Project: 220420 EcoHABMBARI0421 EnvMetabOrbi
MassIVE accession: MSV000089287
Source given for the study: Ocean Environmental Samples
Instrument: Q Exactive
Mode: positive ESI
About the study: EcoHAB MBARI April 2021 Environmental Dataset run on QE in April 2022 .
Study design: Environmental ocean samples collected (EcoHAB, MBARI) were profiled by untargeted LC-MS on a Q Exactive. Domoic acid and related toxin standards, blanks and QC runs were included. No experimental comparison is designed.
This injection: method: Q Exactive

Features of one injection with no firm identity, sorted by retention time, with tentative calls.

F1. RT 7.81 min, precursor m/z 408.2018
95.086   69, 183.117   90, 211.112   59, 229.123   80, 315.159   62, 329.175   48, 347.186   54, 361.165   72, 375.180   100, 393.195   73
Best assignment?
C21H30NO7+; most likely C21H26O7 as [M+NH4]+. No structure assigned. (p = 0.95).
Ranked candidates for C21H26O7 [M+NH4]+: C=C1C(=O)OC2C1C(OC(=O)C1=CC(OC)OC1)CC1(C)C(O)CCC(=C)C21: 21%; none of these: 79%
Annotated peaks: 361.165 = C20H25O6+; 347.186 = C20H27O5+; 329.175 = C20H25O4+; 315.159 = C19H23O4+; 229.123 = C15H17O2+; 211.112 = C15H15O+; 183.117 = C14H15+; 95.086 = C7H11+

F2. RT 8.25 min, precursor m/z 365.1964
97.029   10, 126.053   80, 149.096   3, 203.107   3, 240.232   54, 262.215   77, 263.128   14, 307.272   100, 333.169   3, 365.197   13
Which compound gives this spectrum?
The ion is C20H29O6+. A better scan would help confirm this.

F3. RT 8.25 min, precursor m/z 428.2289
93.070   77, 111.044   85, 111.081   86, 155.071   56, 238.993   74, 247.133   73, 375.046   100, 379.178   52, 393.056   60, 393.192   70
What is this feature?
C21H34NO8+; most likely C21H30O8 as [M+NH4]+. No structure assigned. A better scan would help confirm this. (p = 0.89).
Annotated peaks: 393.192 = C21H29O7+; 247.133 = C15H19O3+; 155.071 = C8H11O3+; 111.081 = C7H11O+; 111.044 = C6H7O2+; 93.070 = C7H9+
